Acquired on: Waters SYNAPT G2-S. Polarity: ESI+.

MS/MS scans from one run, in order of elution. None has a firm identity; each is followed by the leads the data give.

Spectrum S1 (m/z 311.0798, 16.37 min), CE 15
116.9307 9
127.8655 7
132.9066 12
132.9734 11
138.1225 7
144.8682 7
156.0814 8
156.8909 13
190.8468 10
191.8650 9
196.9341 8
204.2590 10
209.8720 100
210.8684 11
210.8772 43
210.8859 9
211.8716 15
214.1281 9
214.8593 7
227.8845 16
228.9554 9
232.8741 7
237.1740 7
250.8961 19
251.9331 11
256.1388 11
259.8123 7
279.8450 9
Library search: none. Formula: undetermined. Small ions: 156.0814 C11H10N+.

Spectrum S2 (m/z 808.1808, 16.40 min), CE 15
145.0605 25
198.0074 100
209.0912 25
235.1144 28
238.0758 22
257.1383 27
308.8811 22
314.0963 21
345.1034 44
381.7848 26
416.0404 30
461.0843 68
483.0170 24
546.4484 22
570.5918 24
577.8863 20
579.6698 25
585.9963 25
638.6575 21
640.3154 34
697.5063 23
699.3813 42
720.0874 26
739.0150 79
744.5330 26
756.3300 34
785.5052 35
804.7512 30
Tentative composition C40H35NNaO16+. This ion alone may not settle the call. Much of the strong signal is not assigned to this ion. The spectrum may be mixed.

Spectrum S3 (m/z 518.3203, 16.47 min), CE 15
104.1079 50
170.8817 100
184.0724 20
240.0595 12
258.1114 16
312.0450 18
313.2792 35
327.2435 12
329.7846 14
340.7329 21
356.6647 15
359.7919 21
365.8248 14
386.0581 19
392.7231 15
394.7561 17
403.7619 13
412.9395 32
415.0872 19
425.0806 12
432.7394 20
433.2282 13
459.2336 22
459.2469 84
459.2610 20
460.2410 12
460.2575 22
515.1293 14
Tentative composition C24H50NNaO7P+. Much of the strong signal is not assigned to this ion. The spectrum may be mixed.

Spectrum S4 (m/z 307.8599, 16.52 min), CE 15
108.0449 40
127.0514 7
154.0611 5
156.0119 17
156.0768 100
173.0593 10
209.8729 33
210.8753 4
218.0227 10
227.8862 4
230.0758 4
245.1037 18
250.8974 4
Likely inorganic or metal-containing ion. This scan alone may not settle the call.

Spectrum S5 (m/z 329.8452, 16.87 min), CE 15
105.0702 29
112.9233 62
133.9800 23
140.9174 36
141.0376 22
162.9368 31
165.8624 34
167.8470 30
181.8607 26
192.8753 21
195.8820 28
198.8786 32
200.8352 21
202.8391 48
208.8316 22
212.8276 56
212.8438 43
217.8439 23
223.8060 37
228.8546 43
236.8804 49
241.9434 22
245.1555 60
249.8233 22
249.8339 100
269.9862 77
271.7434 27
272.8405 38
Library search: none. Formula: undetermined. Small ions: 105.0702 C8H9+. The spectrum may be mixed.

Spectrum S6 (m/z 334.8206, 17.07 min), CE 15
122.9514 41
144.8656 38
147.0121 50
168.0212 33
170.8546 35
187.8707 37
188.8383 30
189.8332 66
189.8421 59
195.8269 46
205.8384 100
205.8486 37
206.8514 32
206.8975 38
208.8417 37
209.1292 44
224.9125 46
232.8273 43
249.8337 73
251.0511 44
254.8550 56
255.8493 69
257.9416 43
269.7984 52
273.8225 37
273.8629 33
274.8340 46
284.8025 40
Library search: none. Formula: undetermined. Precursor loses HPO3 to 254.8550. The spectrum may be mixed.

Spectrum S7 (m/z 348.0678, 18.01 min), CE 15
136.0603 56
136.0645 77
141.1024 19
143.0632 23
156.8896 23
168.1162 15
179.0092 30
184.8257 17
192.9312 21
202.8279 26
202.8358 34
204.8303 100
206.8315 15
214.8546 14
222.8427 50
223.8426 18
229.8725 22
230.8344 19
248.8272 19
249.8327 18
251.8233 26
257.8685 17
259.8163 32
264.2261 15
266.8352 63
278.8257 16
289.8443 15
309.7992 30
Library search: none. Formula: undetermined. Small ions: 141.1024 C7H13N2O+. The spectrum may be mixed.

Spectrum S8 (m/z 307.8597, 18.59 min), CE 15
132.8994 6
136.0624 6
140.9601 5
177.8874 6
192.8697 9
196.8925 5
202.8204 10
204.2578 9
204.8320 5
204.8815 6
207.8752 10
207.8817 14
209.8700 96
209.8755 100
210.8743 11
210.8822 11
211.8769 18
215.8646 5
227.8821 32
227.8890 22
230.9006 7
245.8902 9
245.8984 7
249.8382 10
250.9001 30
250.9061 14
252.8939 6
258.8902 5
Likely inorganic or metal-containing ion. This scan alone may not settle the call.
